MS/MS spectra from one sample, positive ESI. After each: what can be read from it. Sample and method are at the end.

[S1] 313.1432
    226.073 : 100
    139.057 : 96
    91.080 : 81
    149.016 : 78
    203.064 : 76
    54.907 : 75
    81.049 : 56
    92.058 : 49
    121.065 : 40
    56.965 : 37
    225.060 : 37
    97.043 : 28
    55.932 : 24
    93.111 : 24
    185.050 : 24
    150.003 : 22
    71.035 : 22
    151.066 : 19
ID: Not annotated. Eluted at 49.0 min.

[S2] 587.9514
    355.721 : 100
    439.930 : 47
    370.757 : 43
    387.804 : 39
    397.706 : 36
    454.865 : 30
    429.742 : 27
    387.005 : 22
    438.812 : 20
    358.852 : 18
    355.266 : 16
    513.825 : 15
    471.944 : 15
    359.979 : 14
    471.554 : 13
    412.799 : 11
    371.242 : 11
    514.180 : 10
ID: Likely inorganic or metal-containing ion. Estimated probability 0.65. Eluted at 49.1 min.

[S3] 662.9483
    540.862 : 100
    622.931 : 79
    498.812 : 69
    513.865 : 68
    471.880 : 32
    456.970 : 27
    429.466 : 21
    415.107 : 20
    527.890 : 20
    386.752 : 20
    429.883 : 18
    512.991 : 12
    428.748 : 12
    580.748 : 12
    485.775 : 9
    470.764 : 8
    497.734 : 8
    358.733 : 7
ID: Likely inorganic or metal-containing ion. Estimated probability 0.65. Eluted at 49.0 min.

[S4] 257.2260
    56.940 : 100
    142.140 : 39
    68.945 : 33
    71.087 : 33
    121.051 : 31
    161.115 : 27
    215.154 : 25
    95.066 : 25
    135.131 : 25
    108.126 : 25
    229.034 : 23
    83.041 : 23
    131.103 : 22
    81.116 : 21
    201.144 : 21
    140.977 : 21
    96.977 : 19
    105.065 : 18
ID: No annotation. Eluted at 49.1 min.

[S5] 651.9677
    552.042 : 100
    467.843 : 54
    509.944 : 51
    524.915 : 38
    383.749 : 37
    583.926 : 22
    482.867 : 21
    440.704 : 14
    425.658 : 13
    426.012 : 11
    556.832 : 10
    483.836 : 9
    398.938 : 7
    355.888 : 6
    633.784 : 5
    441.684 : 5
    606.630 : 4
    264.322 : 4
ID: Likely inorganic or metal-containing ion. Estimated probability 0.65. Eluted at 49.0 min.

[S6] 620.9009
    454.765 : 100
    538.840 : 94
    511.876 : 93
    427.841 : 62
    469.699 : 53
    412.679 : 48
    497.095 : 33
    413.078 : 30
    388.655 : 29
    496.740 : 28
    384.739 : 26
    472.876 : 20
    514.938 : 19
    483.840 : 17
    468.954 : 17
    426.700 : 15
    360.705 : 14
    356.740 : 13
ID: Likely inorganic or metal-containing ion. Estimated probability 0.65. Eluted at 49.0 min.

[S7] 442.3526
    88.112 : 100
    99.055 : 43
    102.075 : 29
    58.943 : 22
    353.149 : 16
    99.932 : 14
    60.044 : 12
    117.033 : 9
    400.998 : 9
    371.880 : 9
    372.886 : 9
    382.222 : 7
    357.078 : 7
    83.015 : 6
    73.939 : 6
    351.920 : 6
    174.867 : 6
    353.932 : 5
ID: Ion formula probably C25H48NO5+. Eluted at 49.0 min.

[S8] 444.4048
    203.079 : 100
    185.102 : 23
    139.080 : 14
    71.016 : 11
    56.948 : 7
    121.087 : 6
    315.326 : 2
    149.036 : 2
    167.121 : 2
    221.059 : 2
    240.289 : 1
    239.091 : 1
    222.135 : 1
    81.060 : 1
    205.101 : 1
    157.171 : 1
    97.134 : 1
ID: Ion formula probably C26H54NO4+. Some main peaks are unassigned, so the spectrum may be mixed. Eluted at 49.1 min.

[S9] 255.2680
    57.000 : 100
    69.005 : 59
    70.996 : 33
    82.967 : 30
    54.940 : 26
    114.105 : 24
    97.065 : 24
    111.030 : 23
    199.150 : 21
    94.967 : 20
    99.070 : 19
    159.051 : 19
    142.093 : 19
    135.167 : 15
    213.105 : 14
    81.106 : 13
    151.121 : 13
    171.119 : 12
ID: Unassigned. Eluted at 49.0 min.

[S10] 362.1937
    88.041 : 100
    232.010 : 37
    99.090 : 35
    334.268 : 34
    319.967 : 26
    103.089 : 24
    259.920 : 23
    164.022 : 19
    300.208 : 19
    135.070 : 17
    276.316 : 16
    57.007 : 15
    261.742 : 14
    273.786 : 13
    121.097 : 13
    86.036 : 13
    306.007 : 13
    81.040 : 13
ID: Ion formula probably C18H29NNaO5+. This ion alone may not settle the call. Eluted at 49.0 min.

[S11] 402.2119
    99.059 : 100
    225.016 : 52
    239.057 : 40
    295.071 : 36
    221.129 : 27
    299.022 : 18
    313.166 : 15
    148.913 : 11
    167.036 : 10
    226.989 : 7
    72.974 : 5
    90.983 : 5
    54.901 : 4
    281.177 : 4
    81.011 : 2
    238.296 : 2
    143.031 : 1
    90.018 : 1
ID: Likely siloxane background ion. A better scan would help confirm this. Estimated probability 0.93. Eluted at 49.0 min.

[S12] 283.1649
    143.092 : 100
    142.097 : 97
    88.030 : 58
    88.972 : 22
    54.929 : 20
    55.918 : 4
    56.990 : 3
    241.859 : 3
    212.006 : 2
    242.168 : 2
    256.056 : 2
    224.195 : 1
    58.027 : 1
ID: Ion formula probably C14H23N2O4+. A better scan would help confirm this. Some main peaks are unassigned, so the spectrum may be mixed. Eluted at 49.0 min.

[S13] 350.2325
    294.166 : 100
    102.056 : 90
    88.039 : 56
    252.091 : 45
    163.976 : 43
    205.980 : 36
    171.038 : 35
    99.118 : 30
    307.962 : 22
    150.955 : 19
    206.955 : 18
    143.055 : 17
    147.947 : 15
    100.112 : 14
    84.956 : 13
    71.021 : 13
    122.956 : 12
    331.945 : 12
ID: Ion formula probably C20H32NO4+. Some main peaks are unassigned, so the spectrum may be mixed. Eluted at 49.0 min.

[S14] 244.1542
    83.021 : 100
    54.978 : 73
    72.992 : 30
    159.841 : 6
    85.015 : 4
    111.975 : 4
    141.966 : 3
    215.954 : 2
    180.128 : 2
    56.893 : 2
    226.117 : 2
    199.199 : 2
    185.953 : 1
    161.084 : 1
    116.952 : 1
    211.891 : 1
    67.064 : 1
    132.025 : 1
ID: Ion formula probably C12H22NO4+. Eluted at 49.1 min.

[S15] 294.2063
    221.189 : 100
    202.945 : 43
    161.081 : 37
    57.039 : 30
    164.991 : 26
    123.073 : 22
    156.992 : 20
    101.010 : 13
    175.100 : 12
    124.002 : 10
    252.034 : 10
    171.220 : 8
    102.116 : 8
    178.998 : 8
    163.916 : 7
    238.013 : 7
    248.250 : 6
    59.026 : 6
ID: The ion is C17H28NO3+. Some main peaks are unassigned, so the spectrum may be mixed. Eluted at 49.1 min.

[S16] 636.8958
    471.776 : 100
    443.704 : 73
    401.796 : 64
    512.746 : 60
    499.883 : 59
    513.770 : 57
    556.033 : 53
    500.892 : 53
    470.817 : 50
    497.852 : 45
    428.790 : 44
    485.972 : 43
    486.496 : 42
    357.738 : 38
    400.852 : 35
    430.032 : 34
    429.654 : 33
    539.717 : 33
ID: Likely inorganic or metal-containing ion. Estimated probability 0.65. Eluted at 49.0 min.

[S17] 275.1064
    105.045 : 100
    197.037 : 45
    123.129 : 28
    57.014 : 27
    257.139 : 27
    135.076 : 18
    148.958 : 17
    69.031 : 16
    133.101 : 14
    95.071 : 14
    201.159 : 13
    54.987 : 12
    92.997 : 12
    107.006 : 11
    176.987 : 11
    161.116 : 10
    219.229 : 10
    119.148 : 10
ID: No confident match or formula. Eluted at 49.0 min.

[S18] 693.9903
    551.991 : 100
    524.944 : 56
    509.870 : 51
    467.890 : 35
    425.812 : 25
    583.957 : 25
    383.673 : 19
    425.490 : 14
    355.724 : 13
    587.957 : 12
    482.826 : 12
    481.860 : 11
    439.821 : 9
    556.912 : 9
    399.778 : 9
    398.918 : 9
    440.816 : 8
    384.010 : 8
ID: Likely inorganic or metal-containing ion. Estimated probability 0.65. Eluted at 49.0 min.

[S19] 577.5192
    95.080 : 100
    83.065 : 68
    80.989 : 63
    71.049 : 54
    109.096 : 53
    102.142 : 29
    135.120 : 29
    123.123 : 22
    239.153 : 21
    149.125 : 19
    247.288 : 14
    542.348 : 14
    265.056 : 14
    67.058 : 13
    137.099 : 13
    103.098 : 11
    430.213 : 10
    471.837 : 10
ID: Unassigned. Eluted at 49.0 min.

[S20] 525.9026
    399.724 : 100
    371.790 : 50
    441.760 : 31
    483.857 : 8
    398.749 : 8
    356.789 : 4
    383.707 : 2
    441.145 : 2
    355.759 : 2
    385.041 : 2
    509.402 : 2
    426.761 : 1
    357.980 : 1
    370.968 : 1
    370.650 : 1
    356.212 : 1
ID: Likely inorganic or metal-containing ion. Estimated probability 0.65. Eluted at 49.0 min.

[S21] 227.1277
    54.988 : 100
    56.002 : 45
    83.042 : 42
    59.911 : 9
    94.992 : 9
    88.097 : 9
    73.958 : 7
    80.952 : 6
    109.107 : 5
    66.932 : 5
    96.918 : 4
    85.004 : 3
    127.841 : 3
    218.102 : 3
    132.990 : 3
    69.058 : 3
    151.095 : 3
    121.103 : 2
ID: The ion is C12H19O4+. A better scan would help confirm this. Some main peaks are unassigned, so the spectrum may be mixed. Eluted at 49.1 min.

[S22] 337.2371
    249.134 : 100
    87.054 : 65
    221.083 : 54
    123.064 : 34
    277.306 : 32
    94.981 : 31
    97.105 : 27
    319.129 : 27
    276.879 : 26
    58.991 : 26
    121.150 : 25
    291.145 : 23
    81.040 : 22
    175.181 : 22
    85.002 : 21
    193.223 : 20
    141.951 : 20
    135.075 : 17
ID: Ion formula probably C20H33O4+. Some main peaks are unassigned, so the spectrum may be mixed. Eluted at 49.0 min.

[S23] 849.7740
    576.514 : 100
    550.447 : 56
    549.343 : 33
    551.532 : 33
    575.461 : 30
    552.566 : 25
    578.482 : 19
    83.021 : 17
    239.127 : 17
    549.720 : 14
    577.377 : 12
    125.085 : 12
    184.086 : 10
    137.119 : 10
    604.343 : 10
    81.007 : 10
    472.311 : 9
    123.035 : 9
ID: Ion formula probably C53H102NO6+. The selected precursor is its M+1 isotope peak. Eluted at 49.1 min.

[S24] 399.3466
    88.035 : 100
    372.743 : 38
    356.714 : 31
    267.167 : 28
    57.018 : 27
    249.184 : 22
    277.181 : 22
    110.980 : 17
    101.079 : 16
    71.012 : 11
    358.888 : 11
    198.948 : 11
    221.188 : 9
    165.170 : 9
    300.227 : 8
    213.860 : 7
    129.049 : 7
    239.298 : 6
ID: Ion formula probably C24H47O4+. Some main peaks are unassigned, so the spectrum may be mixed. Eluted at 49.0 min.

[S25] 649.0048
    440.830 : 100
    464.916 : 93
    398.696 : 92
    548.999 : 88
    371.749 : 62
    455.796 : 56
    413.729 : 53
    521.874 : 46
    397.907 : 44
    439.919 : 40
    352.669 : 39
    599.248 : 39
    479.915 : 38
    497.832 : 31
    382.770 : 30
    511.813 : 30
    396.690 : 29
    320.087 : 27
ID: Likely inorganic or metal-containing ion. Estimated probability 0.65. Eluted at 49.1 min.

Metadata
Organism: Homo sapiens
Mass spectrometer: Orbitrap Eclipse
This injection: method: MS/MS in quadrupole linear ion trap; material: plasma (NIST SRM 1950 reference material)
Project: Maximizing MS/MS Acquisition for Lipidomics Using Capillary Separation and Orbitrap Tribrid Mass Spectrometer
